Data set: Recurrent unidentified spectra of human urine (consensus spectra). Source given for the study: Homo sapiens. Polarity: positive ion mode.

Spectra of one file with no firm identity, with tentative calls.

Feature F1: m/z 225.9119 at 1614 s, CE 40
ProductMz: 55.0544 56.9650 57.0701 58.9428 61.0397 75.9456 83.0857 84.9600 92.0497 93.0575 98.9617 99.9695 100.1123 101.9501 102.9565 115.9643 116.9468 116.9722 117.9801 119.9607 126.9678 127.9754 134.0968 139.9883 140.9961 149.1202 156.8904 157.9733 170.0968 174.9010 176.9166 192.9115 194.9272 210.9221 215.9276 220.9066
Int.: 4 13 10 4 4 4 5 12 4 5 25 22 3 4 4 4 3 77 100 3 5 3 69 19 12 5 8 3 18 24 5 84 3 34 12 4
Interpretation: Likely inorganic or metal-containing ion.

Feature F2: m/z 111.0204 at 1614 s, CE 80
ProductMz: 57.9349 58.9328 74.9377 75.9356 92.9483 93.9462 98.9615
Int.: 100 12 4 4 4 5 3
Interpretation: Likely inorganic or metal-containing ion.

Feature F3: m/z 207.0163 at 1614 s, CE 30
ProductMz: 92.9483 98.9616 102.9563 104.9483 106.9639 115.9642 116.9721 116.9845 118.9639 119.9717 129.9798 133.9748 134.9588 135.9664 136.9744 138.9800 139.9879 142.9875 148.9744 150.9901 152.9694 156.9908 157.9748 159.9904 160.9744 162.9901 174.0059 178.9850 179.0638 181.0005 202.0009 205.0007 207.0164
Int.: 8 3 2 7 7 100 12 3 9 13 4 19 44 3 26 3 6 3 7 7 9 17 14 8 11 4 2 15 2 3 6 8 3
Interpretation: Likely inorganic or metal-containing ion.

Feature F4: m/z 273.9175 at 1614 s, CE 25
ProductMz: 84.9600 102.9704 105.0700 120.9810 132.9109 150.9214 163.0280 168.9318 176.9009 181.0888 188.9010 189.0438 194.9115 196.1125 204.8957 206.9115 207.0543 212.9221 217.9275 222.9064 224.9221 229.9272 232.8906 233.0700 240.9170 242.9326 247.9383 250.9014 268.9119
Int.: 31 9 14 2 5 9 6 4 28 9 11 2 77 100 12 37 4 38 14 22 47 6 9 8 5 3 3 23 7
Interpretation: Likely inorganic or metal-containing ion.

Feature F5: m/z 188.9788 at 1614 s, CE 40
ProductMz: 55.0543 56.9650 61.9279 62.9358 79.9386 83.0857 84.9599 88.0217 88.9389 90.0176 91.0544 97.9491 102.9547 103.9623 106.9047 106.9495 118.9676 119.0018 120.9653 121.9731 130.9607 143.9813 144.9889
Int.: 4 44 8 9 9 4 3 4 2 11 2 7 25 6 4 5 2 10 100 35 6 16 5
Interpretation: Likely inorganic or metal-containing ion.

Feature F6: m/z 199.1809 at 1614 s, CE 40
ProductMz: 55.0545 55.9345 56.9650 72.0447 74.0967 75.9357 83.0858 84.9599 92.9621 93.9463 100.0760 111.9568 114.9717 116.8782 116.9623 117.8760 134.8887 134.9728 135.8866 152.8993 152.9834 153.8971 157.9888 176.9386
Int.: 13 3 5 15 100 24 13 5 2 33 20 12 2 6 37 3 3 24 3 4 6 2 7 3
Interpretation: Ion formula probably C11H23N2O+.
Fragment ions: 100.0760 C5H10NO+; 83.0858 C6H11+; 74.0967 C4H12N+; 72.0447 C3H6NO+; 55.0545 C4H7+

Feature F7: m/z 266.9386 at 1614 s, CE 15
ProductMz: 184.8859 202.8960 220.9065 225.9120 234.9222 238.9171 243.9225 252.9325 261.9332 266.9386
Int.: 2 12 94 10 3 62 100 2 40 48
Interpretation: Likely inorganic or metal-containing ion.

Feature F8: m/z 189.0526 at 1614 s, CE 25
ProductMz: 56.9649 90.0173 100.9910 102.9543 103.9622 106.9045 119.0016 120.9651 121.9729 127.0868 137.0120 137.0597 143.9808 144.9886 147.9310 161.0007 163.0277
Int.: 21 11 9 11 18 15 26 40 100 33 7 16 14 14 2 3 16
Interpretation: Likely inorganic or metal-containing ion. A better scan would help confirm this.

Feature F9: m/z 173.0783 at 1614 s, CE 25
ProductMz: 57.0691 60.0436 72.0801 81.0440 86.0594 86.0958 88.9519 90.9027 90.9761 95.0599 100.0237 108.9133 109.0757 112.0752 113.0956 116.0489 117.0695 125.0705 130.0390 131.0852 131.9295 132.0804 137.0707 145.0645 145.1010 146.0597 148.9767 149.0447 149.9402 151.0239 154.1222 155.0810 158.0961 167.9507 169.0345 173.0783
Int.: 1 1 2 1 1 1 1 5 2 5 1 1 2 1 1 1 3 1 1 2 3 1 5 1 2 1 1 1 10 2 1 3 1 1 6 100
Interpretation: Likely inorganic or metal-containing ion. A better scan would help confirm this.

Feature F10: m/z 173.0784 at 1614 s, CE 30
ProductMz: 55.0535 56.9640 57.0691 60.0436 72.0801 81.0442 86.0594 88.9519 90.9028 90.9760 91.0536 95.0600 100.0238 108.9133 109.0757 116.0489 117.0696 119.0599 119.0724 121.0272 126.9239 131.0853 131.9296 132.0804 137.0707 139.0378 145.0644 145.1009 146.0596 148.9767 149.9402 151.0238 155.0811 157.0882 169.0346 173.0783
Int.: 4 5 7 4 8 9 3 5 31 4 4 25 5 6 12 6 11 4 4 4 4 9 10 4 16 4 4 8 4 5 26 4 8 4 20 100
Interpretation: Likely inorganic or metal-containing ion. A better scan would help confirm this.

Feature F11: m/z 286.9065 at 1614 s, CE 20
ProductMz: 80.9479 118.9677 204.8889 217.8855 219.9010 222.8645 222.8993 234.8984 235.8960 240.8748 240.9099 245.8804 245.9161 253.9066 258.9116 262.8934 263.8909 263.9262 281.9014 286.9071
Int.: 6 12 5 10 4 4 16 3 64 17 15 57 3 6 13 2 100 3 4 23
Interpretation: Likely inorganic or metal-containing ion.

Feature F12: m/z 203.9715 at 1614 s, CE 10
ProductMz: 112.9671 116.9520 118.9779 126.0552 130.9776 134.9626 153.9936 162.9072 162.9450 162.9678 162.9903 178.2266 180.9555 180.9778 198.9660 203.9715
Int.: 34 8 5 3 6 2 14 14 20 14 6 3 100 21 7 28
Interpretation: Likely inorganic or metal-containing ion.

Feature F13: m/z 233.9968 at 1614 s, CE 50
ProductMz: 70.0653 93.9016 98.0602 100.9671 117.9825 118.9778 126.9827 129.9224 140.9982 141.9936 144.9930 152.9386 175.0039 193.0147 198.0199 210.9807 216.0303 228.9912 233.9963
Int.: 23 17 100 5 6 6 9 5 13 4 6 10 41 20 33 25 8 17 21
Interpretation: Mass differences fit HCl to 198.0199.

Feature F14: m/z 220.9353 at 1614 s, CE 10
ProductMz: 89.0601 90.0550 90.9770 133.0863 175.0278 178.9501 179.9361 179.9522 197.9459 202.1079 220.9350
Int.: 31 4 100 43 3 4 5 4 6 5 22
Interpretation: Likely inorganic or metal-containing ion. A better scan would help confirm this.

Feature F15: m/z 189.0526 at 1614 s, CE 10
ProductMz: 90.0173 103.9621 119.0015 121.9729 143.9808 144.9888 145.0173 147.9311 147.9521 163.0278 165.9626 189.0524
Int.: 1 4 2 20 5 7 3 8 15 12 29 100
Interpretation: Likely inorganic or metal-containing ion. A better scan would help confirm this.
